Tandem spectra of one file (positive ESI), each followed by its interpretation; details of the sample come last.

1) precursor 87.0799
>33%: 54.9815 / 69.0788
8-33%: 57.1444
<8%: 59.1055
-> Composition C5H11O+; not identified further. A better scan would help confirm this. Much of the strong signal is not assigned to this ion. Elutes at 13.7 min.

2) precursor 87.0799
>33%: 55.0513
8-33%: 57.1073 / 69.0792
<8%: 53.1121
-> Ion formula probably C5H11O+. A better scan would help confirm this. Much of the strong signal is not assigned to this ion. Elutes at 13.8 min.

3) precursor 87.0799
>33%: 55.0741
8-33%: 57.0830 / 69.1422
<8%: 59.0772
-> Composition C5H11O+; not identified further. A better scan would help confirm this. Much of the strong signal is not assigned to this ion. Elutes at 13.7 min.

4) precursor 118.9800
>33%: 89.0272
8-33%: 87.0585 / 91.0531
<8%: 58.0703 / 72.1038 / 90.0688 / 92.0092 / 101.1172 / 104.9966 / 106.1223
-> Likely inorganic or metal-containing ion. A better scan would help confirm this. Elutes at 13.8 min.

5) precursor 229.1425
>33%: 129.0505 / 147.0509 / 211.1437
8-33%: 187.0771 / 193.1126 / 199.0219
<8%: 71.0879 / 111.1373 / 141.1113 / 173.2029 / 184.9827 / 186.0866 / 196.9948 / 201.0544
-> Ion formula probably C12H21O4+. A better scan would help confirm this. Much of the strong signal is not assigned to this ion. Elutes at 13.8 min.

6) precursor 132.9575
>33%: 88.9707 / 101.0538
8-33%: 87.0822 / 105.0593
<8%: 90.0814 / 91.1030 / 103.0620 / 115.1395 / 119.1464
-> Likely inorganic or metal-containing ion. A better scan would help confirm this. Elutes at 13.7 min.

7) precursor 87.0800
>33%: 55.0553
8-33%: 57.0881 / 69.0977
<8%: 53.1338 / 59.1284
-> Composition C5H11O+; not identified further. A better scan would help confirm this. Elutes at 13.7 min.
Chance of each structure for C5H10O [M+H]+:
- Isovaleraldehyde, CC(C)CC=O 11%
- Pentanal, CCCCC=O 7%
- 2-methylbutanal, CCC(C)C=O 5%
- something else 77%
Peaks:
- 55.0553 C4H7+ (loss of CH4O)

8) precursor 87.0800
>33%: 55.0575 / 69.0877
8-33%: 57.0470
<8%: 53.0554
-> Composition C5H11O+; not identified further. A better scan would help confirm this. Much of the strong signal is not assigned to this ion. Elutes at 14.0 min.

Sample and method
Organism: Homo sapiens
MS platform: LTQ Orbitrap Velos (Thermo Scientific)
Sample metadata: material: maternal plasma
Title: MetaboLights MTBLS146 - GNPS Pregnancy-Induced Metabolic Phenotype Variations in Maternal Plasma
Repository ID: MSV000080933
